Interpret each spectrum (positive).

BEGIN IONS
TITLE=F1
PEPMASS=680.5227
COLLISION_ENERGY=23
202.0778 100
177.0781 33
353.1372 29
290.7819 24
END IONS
Composition C38H75KNO6+; not identified further. This ion alone may not settle the call. RT 22.5 min.

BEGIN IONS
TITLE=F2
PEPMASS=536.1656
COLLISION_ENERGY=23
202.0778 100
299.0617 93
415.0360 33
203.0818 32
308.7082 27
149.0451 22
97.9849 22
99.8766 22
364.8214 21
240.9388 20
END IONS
Likely siloxane background ion. A better scan would help confirm this. (p = 0.93). RT 22.5 min.

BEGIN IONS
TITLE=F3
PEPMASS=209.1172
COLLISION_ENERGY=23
209.1172 100 C12H17O3+ (precursor)
135.0805 94 C9H11O+
202.0778 9
77.0919 3
203.0843 3
END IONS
Likely formula C12H16O3 ([M+H]+, ion C12H17O3+). (p = 0.72). RT 22.5 min.

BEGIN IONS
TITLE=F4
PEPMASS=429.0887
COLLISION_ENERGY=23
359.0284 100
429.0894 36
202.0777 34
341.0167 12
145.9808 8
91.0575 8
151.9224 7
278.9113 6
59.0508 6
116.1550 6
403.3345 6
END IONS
Likely siloxane background ion. (p = 0.95) The spectrum may be mixed. RT 22.5 min.

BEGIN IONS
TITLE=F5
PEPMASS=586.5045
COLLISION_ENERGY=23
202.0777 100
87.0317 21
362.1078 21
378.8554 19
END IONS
Composition C34H68NO6+; not identified further. A better scan would help confirm this. RT 22.5 min.

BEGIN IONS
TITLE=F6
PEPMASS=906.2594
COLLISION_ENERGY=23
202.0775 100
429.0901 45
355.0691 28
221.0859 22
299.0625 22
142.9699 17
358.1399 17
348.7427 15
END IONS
Likely siloxane background ion. (p = 0.95). RT 22.6 min.

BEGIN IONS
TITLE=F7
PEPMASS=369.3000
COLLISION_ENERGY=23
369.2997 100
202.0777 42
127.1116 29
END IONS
Best ion formula, uncertain: C22H41O4+. A better scan would help confirm this. RT 22.6 min.

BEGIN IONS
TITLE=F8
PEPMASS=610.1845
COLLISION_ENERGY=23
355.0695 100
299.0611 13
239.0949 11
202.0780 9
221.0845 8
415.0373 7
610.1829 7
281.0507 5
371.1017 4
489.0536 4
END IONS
Likely siloxane background ion. (p = 0.95). RT 22.6 min.

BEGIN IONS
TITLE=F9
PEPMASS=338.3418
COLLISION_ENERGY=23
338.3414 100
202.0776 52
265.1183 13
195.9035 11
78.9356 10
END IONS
Composition C22H44NO+; not identified further. A better scan would help confirm this. RT 22.6 min.

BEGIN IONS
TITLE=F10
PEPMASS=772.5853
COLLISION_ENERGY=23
184.0731 100 C5H15NO4P+
202.0782 40
772.5786 24 C43H83NO8P+ (precursor)
239.0951 12
565.2422 10
END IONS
Best ion formula, uncertain: C43H83NO8P+. The spectrum may be mixed. RT 22.6 min.

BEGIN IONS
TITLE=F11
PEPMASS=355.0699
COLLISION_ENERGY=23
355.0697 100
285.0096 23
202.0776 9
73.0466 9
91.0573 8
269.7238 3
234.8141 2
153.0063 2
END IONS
Likely siloxane background ion. (p = 0.95). RT 22.6 min.

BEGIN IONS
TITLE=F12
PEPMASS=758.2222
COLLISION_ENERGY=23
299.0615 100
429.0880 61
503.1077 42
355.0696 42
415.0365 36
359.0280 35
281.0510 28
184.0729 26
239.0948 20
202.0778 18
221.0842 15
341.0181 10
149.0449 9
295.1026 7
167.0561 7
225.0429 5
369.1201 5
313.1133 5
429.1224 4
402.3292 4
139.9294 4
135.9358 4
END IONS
No annotation. RT 22.7 min.

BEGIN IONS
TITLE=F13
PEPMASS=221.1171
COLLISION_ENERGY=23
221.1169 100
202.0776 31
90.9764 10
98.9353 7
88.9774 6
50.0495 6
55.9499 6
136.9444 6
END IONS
Best ion formula, uncertain: C13H17O3+. May be an in-source fragment. RT 22.7 min.

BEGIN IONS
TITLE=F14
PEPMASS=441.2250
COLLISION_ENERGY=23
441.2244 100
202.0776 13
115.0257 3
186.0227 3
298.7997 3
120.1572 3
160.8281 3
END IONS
Candidate ion formulas, none certain: C19H38O9P+ 0.17. RT 22.7 min.

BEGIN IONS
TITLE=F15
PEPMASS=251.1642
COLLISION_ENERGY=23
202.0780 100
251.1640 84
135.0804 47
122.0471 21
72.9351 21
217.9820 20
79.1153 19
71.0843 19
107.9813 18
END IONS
Composition C15H23O3+; not identified further. A better scan would help confirm this. RT 22.7 min.

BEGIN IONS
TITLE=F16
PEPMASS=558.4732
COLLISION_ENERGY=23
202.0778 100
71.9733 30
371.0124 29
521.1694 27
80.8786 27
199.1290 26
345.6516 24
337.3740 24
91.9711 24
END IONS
Best ion formula, uncertain: C32H64NO6+. A better scan would help confirm this. Some main peaks are unassigned, so the spectrum may be mixed. RT 22.7 min.

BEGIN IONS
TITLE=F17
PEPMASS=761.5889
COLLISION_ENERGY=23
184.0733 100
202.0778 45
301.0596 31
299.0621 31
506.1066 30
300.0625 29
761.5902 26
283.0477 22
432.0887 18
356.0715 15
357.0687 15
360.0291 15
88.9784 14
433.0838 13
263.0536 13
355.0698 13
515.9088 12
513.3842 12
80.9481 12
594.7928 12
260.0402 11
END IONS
Composition C42H83NO8P+; not identified further. What was isolated is the M+1 isotope of that ion. The spectrum may be mixed. RT 22.7 min.

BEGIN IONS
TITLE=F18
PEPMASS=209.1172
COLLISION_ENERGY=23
209.1172 100 C12H17O3+ (precursor)
135.0804 66 C9H11O+
202.0774 10
54.9761 3
124.9945 3
105.0315 3
129.1407 2
57.0557 2
162.7977 2
END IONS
Best ion formula, uncertain: C12H17O3+. (p = 0.86). RT 22.7 min.

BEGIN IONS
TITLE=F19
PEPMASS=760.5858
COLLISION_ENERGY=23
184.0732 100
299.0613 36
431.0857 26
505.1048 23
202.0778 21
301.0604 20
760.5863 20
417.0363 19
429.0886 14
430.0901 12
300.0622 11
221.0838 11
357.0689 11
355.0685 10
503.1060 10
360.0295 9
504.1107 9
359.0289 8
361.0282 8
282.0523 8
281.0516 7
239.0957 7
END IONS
Likely formula C42H82NO8P ([M+H]+, ion C42H83NO8P+). The spectrum may be mixed. RT 22.7 min.

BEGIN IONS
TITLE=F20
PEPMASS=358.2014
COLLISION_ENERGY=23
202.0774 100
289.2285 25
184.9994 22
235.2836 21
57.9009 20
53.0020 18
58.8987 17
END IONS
Best ion formula, uncertain: C21H28NO4+. A better scan would help confirm this. Some main peaks are unassigned, so the spectrum may be mixed. RT 22.7 min.

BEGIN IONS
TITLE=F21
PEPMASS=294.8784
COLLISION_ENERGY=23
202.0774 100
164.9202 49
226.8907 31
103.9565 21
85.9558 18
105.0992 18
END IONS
Likely inorganic or metal-containing ion. (p = 0.65) The spectrum may be mixed. RT 22.7 min.

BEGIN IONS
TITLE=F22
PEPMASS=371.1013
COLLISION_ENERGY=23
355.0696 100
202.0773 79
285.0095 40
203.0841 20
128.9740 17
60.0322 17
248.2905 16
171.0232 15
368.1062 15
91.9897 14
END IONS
Likely siloxane background ion. A better scan would help confirm this. (p = 0.93). RT 22.7 min.

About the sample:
Organism or sample type: Homo sapiens
Acquired on: Thermo Orbitrap Exploris 240
Material: cultured fibroblast cells
Time: 24 hours post infection
Strain: HFF-hTERT fibroblasts
Treatment: HCMV infection (TB40/E-GFP)
Sample: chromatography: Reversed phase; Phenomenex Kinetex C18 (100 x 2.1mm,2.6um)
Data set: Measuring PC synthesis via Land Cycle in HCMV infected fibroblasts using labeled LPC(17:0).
